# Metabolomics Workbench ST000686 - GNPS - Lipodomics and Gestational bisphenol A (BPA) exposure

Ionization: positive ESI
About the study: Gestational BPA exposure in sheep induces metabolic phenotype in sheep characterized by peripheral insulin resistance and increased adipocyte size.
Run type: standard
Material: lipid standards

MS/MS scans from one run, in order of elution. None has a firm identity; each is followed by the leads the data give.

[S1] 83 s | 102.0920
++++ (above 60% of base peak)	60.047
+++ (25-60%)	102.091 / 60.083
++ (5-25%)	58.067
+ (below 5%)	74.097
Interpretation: Best ion formula, uncertain: C5H12NO+.

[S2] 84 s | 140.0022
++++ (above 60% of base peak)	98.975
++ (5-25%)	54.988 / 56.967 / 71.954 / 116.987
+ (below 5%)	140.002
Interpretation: Likely inorganic or metal-containing ion.

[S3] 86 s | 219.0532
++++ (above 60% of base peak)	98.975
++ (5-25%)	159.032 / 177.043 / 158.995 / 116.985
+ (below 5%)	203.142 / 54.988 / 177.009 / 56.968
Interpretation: Likely metal adduct ion.

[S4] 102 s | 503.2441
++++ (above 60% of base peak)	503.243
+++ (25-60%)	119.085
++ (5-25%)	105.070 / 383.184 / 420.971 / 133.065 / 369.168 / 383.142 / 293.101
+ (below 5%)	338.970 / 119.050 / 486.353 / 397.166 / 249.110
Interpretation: Small ions: 119.085 C9H11+, 105.070 C8H9+.

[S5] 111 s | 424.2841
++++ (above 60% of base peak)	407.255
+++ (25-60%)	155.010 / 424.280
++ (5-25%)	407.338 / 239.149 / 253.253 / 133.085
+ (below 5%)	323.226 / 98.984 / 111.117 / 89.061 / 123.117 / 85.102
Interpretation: Best ion formula, uncertain: C20H43NO6P+. This ion alone may not settle the call.
Annotated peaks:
  424.280 = C20H43NO6P+ precursor
  407.255 = C20H40O6P+ (loss of NH3)
  253.253 = C17H33O+
  155.010 = C3H8O5P+
  133.085 = C6H13O3+

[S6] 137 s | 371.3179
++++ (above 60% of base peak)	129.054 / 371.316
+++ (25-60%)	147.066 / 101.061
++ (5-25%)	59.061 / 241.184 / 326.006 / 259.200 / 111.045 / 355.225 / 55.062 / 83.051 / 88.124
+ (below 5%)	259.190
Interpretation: Tentatively Di(2-ethylhexyl) adipate, CCCCC(CC)COC(=O)CCCCC(=O)OCC(CC)CCCC (C22H42O4, [M+H]+). Class: Fatty Acyls. This scan alone may not settle the call.
Chance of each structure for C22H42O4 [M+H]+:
  59% Di(2-ethylhexyl) adipate, CCCCC(CC)COC(=O)CCCCC(=O)OCC(CC)CCCC
  8% Dioctyl adipate, CCCCCCCCOC(=O)CCCCC(=O)OCCCCCCCC
  33% none of these
Annotated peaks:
  371.316 = C22H43O4+ precursor
  259.190 = C14H27O4+
  147.066 = C6H11O4+
  129.054 = C6H9O3+
  111.045 = C6H7O2+
  101.061 = C5H9O2+

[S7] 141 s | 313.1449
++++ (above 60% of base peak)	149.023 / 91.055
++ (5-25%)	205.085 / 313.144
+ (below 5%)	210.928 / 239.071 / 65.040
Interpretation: Likely Benzyl butyl phthalate, CCCCOC(=O)c1ccccc1C(=O)OCc1ccccc1 or a close isomer (C19H20O4, [M+H]+).
Chance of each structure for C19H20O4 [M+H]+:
  90% Benzyl butyl phthalate, CCCCOC(=O)c1ccccc1C(=O)OCc1ccccc1
  10% none of these
Annotated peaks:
  313.144 = C19H21O4+ precursor
  239.071 = C15H11O3+ (loss of C4H10O)
  205.085 = C12H13O3+
  149.023 = C8H5O3+
  91.055 = C7H7+

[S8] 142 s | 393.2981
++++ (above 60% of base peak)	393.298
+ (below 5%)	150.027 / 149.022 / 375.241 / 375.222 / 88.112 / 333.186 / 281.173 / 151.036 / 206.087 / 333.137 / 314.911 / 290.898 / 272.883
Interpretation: Composition C22H42NaO4+; not identified further. This ion alone may not settle the call.

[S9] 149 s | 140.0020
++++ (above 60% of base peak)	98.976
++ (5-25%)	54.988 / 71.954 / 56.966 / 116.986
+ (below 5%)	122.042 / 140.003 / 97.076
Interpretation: Likely inorganic or metal-containing ion.

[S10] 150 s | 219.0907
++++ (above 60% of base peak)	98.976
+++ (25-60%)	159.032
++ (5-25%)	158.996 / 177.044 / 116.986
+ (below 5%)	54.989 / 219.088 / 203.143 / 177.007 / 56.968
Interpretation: Likely metal adduct ion.

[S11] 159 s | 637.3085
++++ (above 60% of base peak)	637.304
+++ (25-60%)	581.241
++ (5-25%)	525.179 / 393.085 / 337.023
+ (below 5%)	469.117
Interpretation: Best ion formula, uncertain: C33H51O8P2+. This ion alone may not settle the call.
Annotated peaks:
  637.304 = C33H51O8P2+ precursor
  581.241 = C29H43O8P2+ (loss of C4H8)
  525.179 = C25H35O8P2+
  469.117 = C21H27O8P2+
  393.085 = C15H23O8P2+

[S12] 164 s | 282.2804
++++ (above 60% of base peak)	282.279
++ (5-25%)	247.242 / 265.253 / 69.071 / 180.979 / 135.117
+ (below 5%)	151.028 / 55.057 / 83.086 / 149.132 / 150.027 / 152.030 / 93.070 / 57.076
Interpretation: Likely formula C18H35NO ([M+H]+, ion C18H36NO+).
Annotated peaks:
  282.279 = C18H36NO+ precursor
  265.253 = C18H33O+ (loss of NH3)
  247.242 = C18H31+ (loss of H2O + NH3)
  149.132 = C11H17+
  135.117 = C10H15+
  93.070 = C7H9+
  83.086 = C6H11+

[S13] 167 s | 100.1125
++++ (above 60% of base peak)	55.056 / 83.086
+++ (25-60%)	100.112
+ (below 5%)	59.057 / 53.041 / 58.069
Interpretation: Best ion formula, uncertain: C6H14N+. This scan alone may not settle the call.

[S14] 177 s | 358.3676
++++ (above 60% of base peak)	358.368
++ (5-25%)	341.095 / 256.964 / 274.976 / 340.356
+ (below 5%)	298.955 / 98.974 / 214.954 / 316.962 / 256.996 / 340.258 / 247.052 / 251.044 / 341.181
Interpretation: Best ion formula, uncertain: C22H48NO2+.

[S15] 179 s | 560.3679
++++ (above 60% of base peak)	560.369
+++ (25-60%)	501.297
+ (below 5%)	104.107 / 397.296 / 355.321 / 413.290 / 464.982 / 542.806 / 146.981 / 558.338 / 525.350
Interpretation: Likely formula C27H56NO7P ([M+Na]+, ion C27H56NNaO7P+). Class: Glycerophospholipids.
Annotated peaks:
  560.369 = C27H56NNaO7P+ precursor
  501.297 = C24H47NaO7P+ (loss of C3H9N)
  355.321 = C22H43O3+
  146.981 = C2H5NaO4P+
  104.107 = C5H14NO+

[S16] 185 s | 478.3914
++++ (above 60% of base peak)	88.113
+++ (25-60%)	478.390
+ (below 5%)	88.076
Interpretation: Best ion formula, uncertain: C29H52NO4+. Class: Steroids and steroid derivatives.
Annotated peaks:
  478.390 = C29H52NO4+ precursor
  88.113 = C5H14N+

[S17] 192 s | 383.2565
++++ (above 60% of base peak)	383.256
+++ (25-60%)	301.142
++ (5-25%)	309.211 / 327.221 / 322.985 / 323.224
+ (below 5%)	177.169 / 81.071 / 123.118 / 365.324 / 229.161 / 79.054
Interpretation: Composition C20H40KO4+; not identified further. This ion alone may not settle the call.

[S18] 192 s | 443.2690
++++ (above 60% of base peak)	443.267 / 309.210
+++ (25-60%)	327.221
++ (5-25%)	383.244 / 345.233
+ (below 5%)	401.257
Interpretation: Mass differences fit C2H4O2 to 383.244. Ranked ion formulas (unconfirmed): C29H35N2O2+ 0.49; C20H45O6P2+ 0.43.

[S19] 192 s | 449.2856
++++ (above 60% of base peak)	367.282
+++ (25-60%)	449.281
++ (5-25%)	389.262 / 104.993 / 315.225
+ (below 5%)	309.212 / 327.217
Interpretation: Mass differences fit C2H4O2 to 389.262. Ranked ion formulas (unconfirmed): C21H41N2O8+ 0.17.

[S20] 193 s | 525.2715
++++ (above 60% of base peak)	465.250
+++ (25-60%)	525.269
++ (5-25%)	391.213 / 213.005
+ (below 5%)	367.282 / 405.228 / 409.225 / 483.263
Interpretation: Mass differences fit C2H4O2 to 465.250. Ranked ion formulas (unconfirmed): C27H41O10+ 0.38.

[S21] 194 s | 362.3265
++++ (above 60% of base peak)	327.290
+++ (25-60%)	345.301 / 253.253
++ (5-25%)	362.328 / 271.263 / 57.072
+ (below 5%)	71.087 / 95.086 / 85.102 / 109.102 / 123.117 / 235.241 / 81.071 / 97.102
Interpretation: Probably MG 17:0, C20H40O4, as [M+NH4]+.
Annotated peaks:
  362.328 = C20H44NO4+ precursor
  345.301 = C20H41O4+ (loss of NH3)
  327.290 = C20H39O3+ (loss of H2O + NH3)
  271.263 = C17H35O2+ (loss of C3H9NO2)
  253.253 = C17H33O+
  71.087 = C5H11+

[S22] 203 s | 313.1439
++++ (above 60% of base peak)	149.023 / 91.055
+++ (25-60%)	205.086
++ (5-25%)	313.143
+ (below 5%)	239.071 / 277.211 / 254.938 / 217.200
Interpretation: Likely Benzyl butyl phthalate, CCCCOC(=O)c1ccccc1C(=O)OCc1ccccc1 or a close isomer (C19H20O4, [M+H]+).
Chance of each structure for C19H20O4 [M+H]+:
  90% Benzyl butyl phthalate, CCCCOC(=O)c1ccccc1C(=O)OCc1ccccc1
  10% none of these
Annotated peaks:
  313.143 = C19H21O4+ precursor
  239.071 = C15H11O3+ (loss of C4H10O)
  205.086 = C12H13O3+
  149.023 = C8H5O3+
  91.055 = C7H7+

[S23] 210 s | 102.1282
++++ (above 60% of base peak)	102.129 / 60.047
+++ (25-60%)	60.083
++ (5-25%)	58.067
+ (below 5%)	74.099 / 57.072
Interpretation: Best ion formula, uncertain: C6H16N+.

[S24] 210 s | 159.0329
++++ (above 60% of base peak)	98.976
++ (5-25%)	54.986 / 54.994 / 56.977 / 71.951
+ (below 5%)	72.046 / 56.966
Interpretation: Likely inorganic or metal-containing ion.

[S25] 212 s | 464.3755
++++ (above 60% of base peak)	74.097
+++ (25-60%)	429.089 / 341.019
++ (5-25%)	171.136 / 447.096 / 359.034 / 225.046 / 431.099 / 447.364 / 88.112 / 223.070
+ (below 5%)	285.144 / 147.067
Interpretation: Best ion formula, uncertain: C28H50NO4+. This scan alone may not settle the call.
Annotated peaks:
  171.136 = C10H19O2+
  88.112 = C5H14N+
  74.097 = C4H12N+

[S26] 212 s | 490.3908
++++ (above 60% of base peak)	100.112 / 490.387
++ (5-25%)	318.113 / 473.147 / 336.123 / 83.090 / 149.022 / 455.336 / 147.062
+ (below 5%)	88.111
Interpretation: Best ion formula, uncertain: C30H52NO4+. This scan alone may not settle the call.
Annotated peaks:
  490.387 = C30H52NO4+ precursor
  149.022 = C8H5O3+
  100.112 = C6H14N+

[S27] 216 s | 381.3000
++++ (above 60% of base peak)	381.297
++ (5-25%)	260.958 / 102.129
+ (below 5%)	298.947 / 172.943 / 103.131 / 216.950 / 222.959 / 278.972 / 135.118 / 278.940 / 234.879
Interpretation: Composition C21H42NaO4+; not identified further. This ion alone may not settle the call.

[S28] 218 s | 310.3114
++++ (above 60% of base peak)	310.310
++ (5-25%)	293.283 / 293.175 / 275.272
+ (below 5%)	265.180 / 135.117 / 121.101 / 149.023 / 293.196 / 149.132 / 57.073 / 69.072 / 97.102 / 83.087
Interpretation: Probably FA 20:1 amide, C20H39NO, as [M+H]+.

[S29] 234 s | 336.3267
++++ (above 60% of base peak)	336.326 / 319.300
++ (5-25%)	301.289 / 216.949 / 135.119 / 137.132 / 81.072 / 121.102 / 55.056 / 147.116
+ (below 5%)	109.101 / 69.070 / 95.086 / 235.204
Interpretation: Best ion formula, uncertain: C22H42NO+.
Annotated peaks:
  336.326 = C22H42NO+ precursor
  319.300 = C22H39O+ (loss of NH3)
  301.289 = C22H37+ (loss of H2O + NH3)
  235.204 = C16H27O+
  147.116 = C11H15+
  137.132 = C10H17+
  121.102 = C9H13+
  109.101 = C8H13+
  95.086 = C7H11+
  69.070 = C5H9+
